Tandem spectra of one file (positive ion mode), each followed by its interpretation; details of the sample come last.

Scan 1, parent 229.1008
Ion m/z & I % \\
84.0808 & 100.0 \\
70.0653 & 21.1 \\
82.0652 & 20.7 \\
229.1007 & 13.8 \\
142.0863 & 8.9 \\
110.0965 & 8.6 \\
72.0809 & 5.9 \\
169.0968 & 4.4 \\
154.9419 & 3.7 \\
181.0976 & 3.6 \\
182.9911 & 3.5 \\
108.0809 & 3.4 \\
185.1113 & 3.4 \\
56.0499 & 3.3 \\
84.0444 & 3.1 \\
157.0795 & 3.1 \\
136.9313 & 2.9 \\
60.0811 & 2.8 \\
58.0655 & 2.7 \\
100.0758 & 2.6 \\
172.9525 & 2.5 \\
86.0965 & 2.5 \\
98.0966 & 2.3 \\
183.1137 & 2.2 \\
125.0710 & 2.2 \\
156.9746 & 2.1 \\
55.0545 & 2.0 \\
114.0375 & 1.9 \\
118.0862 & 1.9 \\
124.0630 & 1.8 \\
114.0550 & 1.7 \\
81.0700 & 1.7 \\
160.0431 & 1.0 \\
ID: Ion formula probably C10H17N2O2S+. This ion alone may not settle the call. Estimated probability 0.80. RT 23 s.
Peak assignments: m/z 229.1007 C10H17N2O2S+ precursor | m/z 169.0968 C8H13N2O2+ (loss of C2H4S) | m/z 142.0863 C7H12NO2+ (loss of C3H5NS) | m/z 110.0965 C7H12N+ | m/z 84.0808 C5H10N+ | m/z 82.0652 C5H8N+ | m/z 72.0809 C4H10N+ | m/z 70.0653 C4H8N+

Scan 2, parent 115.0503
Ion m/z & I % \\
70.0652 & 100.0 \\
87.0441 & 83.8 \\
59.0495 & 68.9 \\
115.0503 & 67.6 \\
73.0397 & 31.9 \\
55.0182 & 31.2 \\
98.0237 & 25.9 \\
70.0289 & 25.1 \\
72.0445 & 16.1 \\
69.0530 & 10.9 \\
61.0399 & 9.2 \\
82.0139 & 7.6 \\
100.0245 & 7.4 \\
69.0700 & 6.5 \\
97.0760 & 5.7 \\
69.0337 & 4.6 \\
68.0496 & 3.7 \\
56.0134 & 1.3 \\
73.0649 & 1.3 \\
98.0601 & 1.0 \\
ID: Likely formula C4H6N2O2 ([M+H]+, ion C4H7N2O2+). Estimated probability 0.95. RT 25 s.
Possible structures for C4H6N2O2 [M+H]+ (probability): 5,6-Dihydrouracil, O=C1CCNC(=O)N1 0.25 | 3-amino-5-hydroxy-3,4-dihydropyrrol-2-one, NC1CC(O)=NC1=O 0.03 | 5-hydroxy-3,4-dihydro-1H-pyrimidin-2-one, O=C1NC=C(O)CN1 0.03 | not listed 0.69
Peak assignments: m/z 115.0503 C4H7N2O2+ precursor | m/z 98.0237 C4H4NO2+ (loss of NH3) | m/z 73.0397 C2H5N2O+ (loss of C2H2O) | m/z 72.0445 C3H6NO+ (loss of HNCO) | m/z 70.0289 C3H4NO+ (loss of CH3NO) | m/z 59.0495 C3H7O+ (loss of CN2O) | m/z 55.0182 C3H3O+ (loss of CH4N2O)

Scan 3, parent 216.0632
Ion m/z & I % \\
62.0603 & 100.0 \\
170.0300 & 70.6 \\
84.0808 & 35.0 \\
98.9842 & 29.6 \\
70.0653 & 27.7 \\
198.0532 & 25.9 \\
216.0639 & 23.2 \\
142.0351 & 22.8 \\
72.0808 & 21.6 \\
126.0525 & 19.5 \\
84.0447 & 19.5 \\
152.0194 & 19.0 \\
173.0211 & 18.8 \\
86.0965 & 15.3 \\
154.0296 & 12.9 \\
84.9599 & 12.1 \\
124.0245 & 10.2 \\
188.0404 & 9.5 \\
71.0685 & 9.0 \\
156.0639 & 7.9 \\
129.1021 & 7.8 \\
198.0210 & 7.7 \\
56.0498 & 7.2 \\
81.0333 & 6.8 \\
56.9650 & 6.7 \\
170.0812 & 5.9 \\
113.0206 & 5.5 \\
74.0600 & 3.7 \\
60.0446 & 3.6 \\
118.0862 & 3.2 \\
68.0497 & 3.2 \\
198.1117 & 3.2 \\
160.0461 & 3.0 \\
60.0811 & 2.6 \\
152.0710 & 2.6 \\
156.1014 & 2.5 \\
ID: [M+H]+ of C5H14NO6P, probably glycerol-3-phosphoethanolamine, NCCOP(=O)(O)OCC(O)CO. Estimated probability 0.89. RT 27 s.
Possible structures for C5H14NO6P [M+H]+ (probability): glycerol-3-phosphoethanolamine, NCCOP(=O)(O)OCC(O)CO 0.89 | not listed 0.11
Peak assignments: m/z 216.0639 C5H15NO6P+ precursor | m/z 198.0532 C5H13NO5P+ (loss of H2O) | m/z 173.0211 C3H10O6P+ (loss of C2H5N) | m/z 98.9842 H4O4P+ | m/z 86.0965 C5H12N+ | m/z 84.0808 C5H10N+ | m/z 84.0447 C4H6NO+ | m/z 81.0333 C5H5O+ | m/z 72.0808 C4H10N+ | m/z 70.0653 C4H8N+ | m/z 62.0603 C2H8NO+ | m/z 56.0498 C3H6N+

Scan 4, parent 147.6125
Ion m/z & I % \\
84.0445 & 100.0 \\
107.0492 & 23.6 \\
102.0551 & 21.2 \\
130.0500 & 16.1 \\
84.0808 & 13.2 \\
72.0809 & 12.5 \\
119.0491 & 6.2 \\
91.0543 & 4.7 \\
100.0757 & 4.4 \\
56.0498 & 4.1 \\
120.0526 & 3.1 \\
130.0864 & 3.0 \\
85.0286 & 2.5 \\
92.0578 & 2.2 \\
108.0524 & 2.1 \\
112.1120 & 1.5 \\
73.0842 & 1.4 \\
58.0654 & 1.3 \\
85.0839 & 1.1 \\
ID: Unknown. RT 31 s.

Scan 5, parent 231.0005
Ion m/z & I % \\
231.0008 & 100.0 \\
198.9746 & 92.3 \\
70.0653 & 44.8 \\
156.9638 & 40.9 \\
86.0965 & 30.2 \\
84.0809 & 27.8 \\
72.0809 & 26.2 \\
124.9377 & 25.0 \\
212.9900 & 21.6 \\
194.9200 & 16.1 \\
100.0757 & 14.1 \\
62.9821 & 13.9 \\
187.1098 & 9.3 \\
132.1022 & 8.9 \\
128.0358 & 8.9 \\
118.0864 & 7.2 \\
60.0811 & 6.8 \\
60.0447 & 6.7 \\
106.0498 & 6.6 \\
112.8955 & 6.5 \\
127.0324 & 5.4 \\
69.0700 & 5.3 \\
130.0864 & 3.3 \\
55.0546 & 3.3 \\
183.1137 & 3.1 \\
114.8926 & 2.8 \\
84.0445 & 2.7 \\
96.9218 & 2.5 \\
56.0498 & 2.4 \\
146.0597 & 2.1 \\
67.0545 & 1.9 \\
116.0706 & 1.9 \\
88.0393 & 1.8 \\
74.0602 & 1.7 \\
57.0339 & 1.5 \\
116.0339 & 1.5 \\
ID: Neutral losses: H2O to 212.9900, CH4O to 198.9746. RT 32 s.

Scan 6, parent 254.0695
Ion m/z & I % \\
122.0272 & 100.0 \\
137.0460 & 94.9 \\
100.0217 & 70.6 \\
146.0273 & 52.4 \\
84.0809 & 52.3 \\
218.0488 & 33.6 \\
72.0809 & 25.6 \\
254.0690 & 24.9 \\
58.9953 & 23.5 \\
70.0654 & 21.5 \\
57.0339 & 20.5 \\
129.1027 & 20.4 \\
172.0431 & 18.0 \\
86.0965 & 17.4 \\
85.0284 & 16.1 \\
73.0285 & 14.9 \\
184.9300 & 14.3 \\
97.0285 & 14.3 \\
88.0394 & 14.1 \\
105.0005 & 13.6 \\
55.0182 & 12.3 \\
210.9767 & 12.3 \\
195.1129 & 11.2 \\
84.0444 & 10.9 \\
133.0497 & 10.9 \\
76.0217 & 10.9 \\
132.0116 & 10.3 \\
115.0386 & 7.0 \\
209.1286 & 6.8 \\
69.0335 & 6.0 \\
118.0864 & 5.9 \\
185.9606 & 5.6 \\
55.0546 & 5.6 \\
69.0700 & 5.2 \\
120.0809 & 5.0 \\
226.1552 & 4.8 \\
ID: Neutral losses: 2 H2O to 218.0488, C5H8O4 to 122.0272. By mass alone: 137.0460 C5H5N4O+, 133.0497 C5H9O4+, 118.0864 C5H12NO2+, 115.0386 C5H7O3+, 97.0285 C5H5O2+, 88.0394 C3H6NO2+, 86.0965 C5H12N+, 85.0284 C4H5O2+, 84.0809 C5H10N+, 84.0444 C4H6NO+, 73.0285 C3H5O2+, 72.0809 C4H10N+, 70.0654 C4H8N+, 69.0700 C5H9+, 69.0335 C4H5O+, 57.0339 C3H5O+, 55.0546 C4H7+, 55.0182 C3H3O+. Often a marker: 86.0965 (leucine or isoleucine immonium), 84.0809 (lysine or pipecolate immonium), 70.0654 (proline immonium); isomers are possible. RT 34 s.

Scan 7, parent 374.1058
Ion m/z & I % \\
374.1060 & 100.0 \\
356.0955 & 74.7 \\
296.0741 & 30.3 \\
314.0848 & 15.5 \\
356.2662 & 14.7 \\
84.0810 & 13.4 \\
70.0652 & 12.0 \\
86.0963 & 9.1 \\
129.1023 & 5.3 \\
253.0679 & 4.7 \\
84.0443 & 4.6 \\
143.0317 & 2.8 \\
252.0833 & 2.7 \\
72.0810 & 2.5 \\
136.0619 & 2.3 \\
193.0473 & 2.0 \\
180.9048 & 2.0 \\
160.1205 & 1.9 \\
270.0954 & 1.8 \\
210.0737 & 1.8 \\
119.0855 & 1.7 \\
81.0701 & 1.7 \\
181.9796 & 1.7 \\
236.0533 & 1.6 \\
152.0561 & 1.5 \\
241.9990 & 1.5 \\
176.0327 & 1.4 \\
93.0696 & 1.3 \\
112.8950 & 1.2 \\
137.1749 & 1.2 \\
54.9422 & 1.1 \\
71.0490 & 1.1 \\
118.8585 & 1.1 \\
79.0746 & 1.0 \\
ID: Likely formula C13H21NO10 ([M+Na]+, ion C13H21NNaO10+). Class: Organooxygen compounds. Estimated probability 0.94. RT 35 s.
Possible structures for C13H21NO10 [M+Na]+ (probability): N-Acetyl-9-O-acetylneuraminic acid, CC(=O)NC1C(O)CC(O)(C(=O)O)OC1C(O)C(O)COC(C)=O 0.21 | CC(=O)NC1C(OC(C)=O)CC(O)(C(=O)O)OC1C(O)C(O)CO 0.18 | 7-O-Acetyl-N-acetylneuraminic acid, CC(=O)NC1C(O)CC(O)(C(=O)O)OC1C(OC(C)=O)C(O)CO 0.11 | CC(=O)N(C(C)=O)C1C(O)CC(O)(C(=O)O)OC1C(O)C(O)CO 0.04 | not listed 0.46
Peak assignments: m/z 374.1060 C13H21NNaO10+ precursor | m/z 356.0955 C13H19NNaO9+ (loss of H2O) | m/z 314.0848 C11H17NNaO8+ (loss of C2H4O2) | m/z 296.0741 C11H15NNaO7+ (loss of C2H6O3) | m/z 253.0679 C10H14NaO6+ | m/z 86.0963 C5H12N+ | m/z 84.0810 C5H10N+ | m/z 84.0443 C4H6NO+ | m/z 70.0652 C4H8N+

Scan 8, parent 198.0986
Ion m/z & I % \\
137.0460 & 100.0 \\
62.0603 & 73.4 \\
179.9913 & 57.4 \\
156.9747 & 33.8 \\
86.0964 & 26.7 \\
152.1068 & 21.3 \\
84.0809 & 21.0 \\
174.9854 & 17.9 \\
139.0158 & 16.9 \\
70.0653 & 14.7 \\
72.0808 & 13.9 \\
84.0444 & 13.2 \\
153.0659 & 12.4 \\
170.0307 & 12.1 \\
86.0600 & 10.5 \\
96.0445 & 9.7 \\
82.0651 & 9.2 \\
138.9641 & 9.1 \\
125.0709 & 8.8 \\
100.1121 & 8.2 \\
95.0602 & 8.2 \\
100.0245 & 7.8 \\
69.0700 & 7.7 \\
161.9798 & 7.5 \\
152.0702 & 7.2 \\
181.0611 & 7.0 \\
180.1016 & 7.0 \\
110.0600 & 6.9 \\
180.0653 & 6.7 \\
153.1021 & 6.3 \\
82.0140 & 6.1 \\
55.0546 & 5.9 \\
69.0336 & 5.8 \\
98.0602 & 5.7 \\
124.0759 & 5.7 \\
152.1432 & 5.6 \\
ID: By mass alone: 153.1021 C8H13N2O+, 153.0659 C7H9N2O2+, 152.1068 C9H14NO+, 137.0460 C5H5N4O+, 125.0709 C6H9N2O+, 124.0759 C7H10NO+, 95.0602 C5H7N2+, 86.0964 C5H12N+, 82.0651 C5H8N+, 72.0808 C4H10N+, 70.0653 C4H8N+, 69.0700 C5H9+, 62.0603 C2H8NO+, 55.0546 C4H7+. Often a marker: 86.0964 (leucine or isoleucine immonium); isomers are possible. RT 37 s.

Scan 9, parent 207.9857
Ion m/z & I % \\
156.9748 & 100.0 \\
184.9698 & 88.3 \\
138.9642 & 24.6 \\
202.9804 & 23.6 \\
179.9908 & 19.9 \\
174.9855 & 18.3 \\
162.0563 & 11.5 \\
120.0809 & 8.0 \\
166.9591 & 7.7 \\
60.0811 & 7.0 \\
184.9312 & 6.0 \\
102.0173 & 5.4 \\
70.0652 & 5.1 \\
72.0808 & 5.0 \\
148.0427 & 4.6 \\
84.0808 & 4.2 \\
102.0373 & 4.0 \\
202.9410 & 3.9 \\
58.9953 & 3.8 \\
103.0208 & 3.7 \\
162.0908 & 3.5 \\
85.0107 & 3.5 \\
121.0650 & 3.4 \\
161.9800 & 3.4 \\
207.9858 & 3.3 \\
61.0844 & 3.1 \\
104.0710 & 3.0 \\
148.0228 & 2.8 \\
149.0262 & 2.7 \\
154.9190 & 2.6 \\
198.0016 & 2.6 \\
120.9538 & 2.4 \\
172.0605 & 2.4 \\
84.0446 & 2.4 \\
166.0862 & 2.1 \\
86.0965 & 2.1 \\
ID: Neutral losses: CO to 179.9908. RT 39 s.

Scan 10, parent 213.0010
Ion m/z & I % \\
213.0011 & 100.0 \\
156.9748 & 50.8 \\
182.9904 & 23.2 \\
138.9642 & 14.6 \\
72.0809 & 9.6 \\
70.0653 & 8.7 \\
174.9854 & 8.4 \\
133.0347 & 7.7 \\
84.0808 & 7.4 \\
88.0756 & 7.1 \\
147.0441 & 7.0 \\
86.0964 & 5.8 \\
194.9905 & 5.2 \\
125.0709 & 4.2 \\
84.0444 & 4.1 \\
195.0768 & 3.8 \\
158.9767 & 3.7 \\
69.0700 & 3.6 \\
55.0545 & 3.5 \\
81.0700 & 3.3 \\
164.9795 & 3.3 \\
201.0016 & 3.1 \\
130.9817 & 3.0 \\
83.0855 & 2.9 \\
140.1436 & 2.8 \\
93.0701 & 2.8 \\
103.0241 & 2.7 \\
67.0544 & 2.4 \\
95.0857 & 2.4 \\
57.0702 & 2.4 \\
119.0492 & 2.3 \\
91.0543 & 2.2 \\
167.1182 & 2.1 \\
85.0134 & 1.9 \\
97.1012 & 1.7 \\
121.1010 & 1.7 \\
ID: Neutral losses: H2O to 194.9905, CH2O to 182.9904, HPO3 to 133.0347. RT 40 s.

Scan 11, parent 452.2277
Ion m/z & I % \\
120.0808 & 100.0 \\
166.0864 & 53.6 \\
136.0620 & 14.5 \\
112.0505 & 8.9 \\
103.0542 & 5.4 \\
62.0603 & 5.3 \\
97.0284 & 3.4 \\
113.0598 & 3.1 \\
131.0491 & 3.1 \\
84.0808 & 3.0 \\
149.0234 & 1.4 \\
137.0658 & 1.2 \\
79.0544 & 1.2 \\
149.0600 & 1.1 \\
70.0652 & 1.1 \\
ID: By mass alone: 136.0620 C5H6N5+, 120.0808 C8H10N+, 112.0505 C4H6N3O+, 103.0542 C8H7+, 62.0603 C2H8NO+. Often a marker: 120.0808 (phenylalanine immonium); isomers are possible. RT 42 s.

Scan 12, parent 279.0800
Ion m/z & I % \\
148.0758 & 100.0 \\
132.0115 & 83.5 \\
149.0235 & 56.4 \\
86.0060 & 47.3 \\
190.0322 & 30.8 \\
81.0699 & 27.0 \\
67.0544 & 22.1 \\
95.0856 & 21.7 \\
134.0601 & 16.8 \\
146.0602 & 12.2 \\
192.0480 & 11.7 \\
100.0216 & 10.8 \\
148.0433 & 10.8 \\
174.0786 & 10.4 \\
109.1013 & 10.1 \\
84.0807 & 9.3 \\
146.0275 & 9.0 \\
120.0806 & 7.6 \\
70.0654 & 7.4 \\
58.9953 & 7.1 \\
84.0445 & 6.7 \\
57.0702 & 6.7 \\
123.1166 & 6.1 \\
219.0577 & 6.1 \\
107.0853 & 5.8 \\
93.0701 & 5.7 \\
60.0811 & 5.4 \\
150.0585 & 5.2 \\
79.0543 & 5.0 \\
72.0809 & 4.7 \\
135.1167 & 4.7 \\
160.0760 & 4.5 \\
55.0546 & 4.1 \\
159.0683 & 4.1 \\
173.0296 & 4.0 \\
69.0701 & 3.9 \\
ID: [M+H]+ of C13H14N2O3S, probably O=C(O)C1CSC(Cc2c[nH]c3ccc(O)cc23)N1. Class: Carboxylic acids and derivatives. Estimated probability 0.71. RT 47 s.
Possible structures for C13H14N2O3S [M+H]+ (probability): O=C(O)C1CSC(Cc2c[nH]c3ccc(O)cc23)N1 0.71 | not listed 0.29
Peak assignments: m/z 192.0480 C10H10NOS+ (loss of C3H5NO2) | m/z 190.0322 C10H8NOS+ (loss of C3H7NO2) | m/z 174.0786 C10H10N2O+• | m/z 160.0760 C10H10NO+ | m/z 149.0235 C8H5O3+ | m/z 148.0758 C9H10NO+ (piece *Cc1c[nH]c2ccc(O)cc12) | m/z 148.0433 C5H10NO2S+ (piece *CC1NC(C(=O)O)CS1) | m/z 146.0602 C9H8NO+ (piece *Cc1c[nH]c2ccc(O)cc12) | m/z 146.0275 C5H8NO2S+ (piece *CC1NC(C(=O)O)CS1) | m/z 135.1167 C10H15+ | m/z 134.0601 C8H8NO+ (piece *c1c[nH]c2ccc(O)cc12) | m/z 132.0115 C4H6NO2S+ (piece *C1NC(C(=O)O)CS1) | m/z 120.0806 C8H10N+ | m/z 107.0853 C8H11+ | m/z 100.0216 C4H6NS+ | m/z 95.0856 C7H11+ | m/z 93.0701 C7H9+ | m/z 86.0060 C3H4NS+ | m/z 84.0807 C5H10N+ | m/z 84.0445 C4H6NO+ | m/z 81.0699 C6H9+ | m/z 79.0543 C6H7+ | m/z 72.0809 C4H10N+ | m/z 70.0654 C4H8N+ | m/z 67.0544 C5H7+ | m/z 60.0811 C3H10N+ | m/z 58.9953 C2H3S+ | m/z 57.0702 C4H9+ | m/z 55.0546 C4H7+

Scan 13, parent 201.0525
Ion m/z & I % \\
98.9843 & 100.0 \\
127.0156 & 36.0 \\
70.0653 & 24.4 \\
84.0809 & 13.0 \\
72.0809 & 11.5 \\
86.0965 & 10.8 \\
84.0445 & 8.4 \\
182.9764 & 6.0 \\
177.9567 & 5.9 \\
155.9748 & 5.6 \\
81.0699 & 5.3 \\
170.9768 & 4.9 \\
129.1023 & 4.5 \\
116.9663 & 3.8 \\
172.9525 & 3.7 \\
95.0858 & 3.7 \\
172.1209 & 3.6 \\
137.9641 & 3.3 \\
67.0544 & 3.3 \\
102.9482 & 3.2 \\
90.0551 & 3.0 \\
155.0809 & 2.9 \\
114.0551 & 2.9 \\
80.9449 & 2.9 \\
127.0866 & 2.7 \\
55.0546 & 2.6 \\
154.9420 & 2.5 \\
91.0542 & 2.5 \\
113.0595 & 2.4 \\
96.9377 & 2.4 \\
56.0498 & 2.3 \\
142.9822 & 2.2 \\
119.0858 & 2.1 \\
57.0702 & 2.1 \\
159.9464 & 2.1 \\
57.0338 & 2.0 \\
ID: By mass alone: 84.0809 C5H10N+, 84.0445 C4H6NO+, 81.0699 C6H9+, 72.0809 C4H10N+, 70.0653 C4H8N+. Often a marker: 70.0653 (proline immonium); isomers are possible. RT 48 s.

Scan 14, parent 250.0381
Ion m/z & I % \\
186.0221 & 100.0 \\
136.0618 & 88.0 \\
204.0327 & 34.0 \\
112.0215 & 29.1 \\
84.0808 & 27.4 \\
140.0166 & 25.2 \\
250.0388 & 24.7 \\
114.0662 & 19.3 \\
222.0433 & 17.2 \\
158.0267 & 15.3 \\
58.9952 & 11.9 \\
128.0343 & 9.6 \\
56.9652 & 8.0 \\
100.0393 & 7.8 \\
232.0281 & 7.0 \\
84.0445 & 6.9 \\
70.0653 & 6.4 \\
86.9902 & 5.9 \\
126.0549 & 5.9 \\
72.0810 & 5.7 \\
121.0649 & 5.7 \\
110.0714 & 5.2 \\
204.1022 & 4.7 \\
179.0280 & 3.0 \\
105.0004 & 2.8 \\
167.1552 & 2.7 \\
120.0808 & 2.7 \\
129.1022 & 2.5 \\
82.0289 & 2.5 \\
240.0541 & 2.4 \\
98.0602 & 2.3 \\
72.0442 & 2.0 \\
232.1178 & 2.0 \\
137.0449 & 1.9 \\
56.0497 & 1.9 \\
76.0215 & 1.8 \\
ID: Ion formula probably C8H12NO6S+. Class: Carboxylic acids and derivatives. Estimated probability 0.69. RT 50 s.
Possible structures for C8H11NO6S [M+H]+ (probability): 2-(2-carboxyethyl)-1,3-thiazolidine-2,4-dicarboxylic acid, O=C(O)CCC1(C(=O)O)NC(C(=O)O)CS1 0.39 | O=C(O)CCC(=NC(CS)C(=O)O)C(=O)O (in silico) 0.04 | not listed 0.57
Peak assignments: m/z 250.0388 C8H12NO6S+ precursor | m/z 232.0281 C8H10NO5S+ (loss of H2O) | m/z 222.0433 C7H12NO5S+ (loss of CO) | m/z 204.0327 C7H10NO4S+ (loss of CH2O2) | m/z 186.0221 C7H8NO3S+ (loss of CH2O2 + H2O) | m/z 158.0267 C6H8NO2S+ (loss of C2H4O4) | m/z 140.0166 C6H6NOS+ | m/z 128.0343 C5H6NO3+ | m/z 126.0549 C6H8NO2+ | m/z 121.0649 C8H9O+ | m/z 112.0215 C5H6NS+ | m/z 100.0393 C4H6NO2+ | m/z 86.9902 C3H3OS+ | m/z 84.0808 C5H10N+ | m/z 84.0445 C4H6NO+ | m/z 72.0810 C4H10N+ | m/z 70.0653 C4H8N+ | m/z 58.9952 C2H3S+

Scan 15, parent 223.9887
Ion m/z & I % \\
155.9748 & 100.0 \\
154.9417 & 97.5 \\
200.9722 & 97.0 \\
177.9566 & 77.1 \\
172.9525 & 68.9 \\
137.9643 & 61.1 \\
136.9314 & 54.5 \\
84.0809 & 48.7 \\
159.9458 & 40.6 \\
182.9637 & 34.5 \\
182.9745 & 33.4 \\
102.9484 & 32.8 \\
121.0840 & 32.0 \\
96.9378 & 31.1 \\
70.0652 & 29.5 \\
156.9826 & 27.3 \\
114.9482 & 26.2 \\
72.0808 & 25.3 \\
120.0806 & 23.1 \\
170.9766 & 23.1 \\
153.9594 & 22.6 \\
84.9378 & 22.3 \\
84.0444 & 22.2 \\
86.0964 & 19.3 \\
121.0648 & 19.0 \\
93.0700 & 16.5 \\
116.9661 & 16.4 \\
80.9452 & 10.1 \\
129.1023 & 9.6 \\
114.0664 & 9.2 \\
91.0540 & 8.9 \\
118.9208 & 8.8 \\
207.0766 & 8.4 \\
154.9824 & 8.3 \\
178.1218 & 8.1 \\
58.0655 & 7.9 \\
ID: Likely inorganic or metal-containing ion. Estimated probability 0.65. RT 53 s.

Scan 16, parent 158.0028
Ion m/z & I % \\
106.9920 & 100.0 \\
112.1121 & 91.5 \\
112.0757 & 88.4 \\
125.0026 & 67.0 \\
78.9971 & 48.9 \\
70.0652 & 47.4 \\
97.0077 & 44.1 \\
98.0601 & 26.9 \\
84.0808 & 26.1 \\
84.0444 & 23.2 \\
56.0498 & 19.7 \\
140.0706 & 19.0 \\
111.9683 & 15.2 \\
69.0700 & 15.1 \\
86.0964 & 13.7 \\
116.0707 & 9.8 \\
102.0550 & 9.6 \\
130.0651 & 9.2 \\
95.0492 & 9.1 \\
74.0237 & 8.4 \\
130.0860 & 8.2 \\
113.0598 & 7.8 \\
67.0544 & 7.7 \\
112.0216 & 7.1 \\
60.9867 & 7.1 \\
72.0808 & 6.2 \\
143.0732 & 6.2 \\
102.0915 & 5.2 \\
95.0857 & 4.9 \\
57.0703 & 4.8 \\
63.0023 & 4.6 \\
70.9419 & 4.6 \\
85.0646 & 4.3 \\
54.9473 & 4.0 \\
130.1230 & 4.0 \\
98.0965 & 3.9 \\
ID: No confident match or formula. RT 56 s.

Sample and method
Sample origin: Mus musculus
Acquired on: Q Exactive
Run details: method: C8 reverse phase, positive mode, Q Exactive ddMS2; distance from anus: 15 cm; health: healthy; time: 89 days post infection; material: small intestine tissue; setting: ileum; treatment: uninfected control
Project: Mice GIMap Small-Intestine Positive
